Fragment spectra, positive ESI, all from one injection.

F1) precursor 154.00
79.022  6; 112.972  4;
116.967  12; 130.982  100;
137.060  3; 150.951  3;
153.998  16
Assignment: Likely inorganic or metal-containing ion. RT 45 s.

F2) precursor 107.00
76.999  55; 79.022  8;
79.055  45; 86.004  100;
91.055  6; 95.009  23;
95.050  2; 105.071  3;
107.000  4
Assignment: No formula scored well. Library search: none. RT 52 s.

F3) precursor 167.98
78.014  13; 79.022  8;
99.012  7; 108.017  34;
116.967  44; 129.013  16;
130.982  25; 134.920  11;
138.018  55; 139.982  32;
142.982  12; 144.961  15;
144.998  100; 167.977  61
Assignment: Likely inorganic or metal-containing ion. A better scan would help confirm this. RT 56 s.

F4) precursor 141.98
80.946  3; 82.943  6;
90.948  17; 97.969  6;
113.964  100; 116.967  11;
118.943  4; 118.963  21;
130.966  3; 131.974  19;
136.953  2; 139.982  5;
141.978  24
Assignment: Likely inorganic or metal-containing ion. RT 52 s.

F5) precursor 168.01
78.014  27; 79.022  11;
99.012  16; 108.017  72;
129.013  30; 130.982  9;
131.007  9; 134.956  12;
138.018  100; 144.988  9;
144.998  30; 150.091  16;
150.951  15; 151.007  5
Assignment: Likely inorganic or metal-containing ion. A better scan would help confirm this. RT 40 s.

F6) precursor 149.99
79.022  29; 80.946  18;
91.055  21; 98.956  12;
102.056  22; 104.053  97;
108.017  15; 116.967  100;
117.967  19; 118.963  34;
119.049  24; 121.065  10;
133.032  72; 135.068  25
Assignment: Likely inorganic or metal-containing ion. A better scan would help confirm this. RT 42 s.

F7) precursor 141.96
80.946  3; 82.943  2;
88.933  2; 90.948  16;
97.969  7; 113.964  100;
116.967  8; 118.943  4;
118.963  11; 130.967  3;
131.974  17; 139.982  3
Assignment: Likely inorganic or metal-containing ion. RT 45 s.

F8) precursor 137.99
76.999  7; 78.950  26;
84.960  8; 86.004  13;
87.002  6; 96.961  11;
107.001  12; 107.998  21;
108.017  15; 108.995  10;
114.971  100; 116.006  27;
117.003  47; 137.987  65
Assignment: Likely inorganic or metal-containing ion. A better scan would help confirm this. RT 57 s.

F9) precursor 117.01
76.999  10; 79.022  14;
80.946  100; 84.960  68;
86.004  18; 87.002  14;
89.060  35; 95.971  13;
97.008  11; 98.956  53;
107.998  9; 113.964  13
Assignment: Likely inorganic or metal-containing ion. RT 54 s.

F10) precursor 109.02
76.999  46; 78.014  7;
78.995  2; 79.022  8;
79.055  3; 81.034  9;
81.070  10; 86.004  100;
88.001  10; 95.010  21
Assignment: No formula scored well. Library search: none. RT 46 s.

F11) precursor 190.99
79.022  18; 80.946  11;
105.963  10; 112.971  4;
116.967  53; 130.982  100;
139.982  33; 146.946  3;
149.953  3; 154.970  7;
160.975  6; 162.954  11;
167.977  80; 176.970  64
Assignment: Likely inorganic or metal-containing ion. A better scan would help confirm this. RT 46 s.

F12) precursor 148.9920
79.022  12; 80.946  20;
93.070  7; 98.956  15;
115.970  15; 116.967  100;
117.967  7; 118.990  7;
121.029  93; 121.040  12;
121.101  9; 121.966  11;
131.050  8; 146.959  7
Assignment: Likely inorganic or metal-containing ion. A better scan would help confirm this. RT 48 s.

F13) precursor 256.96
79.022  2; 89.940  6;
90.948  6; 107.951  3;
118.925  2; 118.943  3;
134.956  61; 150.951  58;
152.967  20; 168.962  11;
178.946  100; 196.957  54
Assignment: Likely inorganic or metal-containing ion. RT 43 s.

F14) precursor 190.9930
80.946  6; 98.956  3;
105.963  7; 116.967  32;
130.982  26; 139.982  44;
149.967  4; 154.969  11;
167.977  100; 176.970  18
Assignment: Likely inorganic or metal-containing ion. RT 54 s.

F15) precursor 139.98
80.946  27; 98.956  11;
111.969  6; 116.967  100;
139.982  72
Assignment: Likely inorganic or metal-containing ion. RT 44 s.

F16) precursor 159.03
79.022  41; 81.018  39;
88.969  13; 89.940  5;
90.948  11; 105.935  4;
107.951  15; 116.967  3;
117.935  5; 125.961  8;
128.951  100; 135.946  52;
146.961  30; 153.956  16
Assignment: Likely inorganic or metal-containing ion. RT 50 s.

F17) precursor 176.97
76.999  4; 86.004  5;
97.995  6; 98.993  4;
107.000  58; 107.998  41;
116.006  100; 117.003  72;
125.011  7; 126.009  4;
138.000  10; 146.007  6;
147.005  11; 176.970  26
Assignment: Likely inorganic or metal-containing ion. A better scan would help confirm this. RT 39 s.

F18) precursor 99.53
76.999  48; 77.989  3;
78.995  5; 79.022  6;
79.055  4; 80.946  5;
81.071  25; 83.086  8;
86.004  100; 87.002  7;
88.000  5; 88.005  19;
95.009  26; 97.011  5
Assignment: No formula scored well. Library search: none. RT 55 s.

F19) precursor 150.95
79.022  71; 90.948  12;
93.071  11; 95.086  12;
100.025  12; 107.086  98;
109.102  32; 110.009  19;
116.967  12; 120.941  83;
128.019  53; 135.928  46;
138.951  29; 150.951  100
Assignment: No formula scored well. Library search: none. RT 43 s.

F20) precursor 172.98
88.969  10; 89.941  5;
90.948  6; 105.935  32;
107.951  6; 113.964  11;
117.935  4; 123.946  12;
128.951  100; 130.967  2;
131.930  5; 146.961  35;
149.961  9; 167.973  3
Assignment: Likely inorganic or metal-containing ion. RT 48 s.

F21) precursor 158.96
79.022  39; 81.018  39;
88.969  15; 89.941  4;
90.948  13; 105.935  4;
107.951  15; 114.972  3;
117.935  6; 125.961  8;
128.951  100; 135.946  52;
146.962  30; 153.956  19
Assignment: Likely inorganic or metal-containing ion. RT 51 s.

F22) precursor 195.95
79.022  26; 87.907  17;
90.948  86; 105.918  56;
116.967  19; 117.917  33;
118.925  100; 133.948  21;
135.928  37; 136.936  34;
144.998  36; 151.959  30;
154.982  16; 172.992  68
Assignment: Likely inorganic or metal-containing ion. RT 46 s.

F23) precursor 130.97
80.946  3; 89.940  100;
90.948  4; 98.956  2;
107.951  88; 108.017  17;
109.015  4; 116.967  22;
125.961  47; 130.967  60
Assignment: Likely inorganic or metal-containing ion. RT 50 s.

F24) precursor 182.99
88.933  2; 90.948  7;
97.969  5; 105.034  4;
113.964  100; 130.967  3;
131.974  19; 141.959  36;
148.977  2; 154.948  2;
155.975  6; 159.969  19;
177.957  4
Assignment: Likely inorganic or metal-containing ion. RT 59 s.

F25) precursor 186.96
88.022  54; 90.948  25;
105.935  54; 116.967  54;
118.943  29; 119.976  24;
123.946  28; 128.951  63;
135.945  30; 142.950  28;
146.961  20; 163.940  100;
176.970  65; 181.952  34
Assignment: Likely inorganic or metal-containing ion. RT 58 s.

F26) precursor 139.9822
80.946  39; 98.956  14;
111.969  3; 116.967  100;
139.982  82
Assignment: Likely inorganic or metal-containing ion. RT 50 s.

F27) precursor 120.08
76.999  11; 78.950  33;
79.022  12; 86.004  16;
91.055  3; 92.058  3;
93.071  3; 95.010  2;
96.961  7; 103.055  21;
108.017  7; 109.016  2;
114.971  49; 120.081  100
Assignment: By mass alone: 103.055 C8H7+, 93.071 C7H9+, 91.055 C7H7+. No formula scored well. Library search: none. RT 57 s.

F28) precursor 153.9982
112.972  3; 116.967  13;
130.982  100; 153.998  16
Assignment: Likely inorganic or metal-containing ion. RT 51 s.

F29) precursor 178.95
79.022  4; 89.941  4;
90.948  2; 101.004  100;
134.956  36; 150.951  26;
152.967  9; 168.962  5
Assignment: Likely inorganic or metal-containing ion. RT 46 s.

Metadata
Acquired on: Q Exactive
Study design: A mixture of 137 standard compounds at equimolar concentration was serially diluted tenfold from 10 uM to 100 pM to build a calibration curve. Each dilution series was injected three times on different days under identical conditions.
Run type: standard
Dose: 100 nM
Material: mixture of 137 standard compounds
Method: Q Exactive
Project: 137 Standarts QE No Background
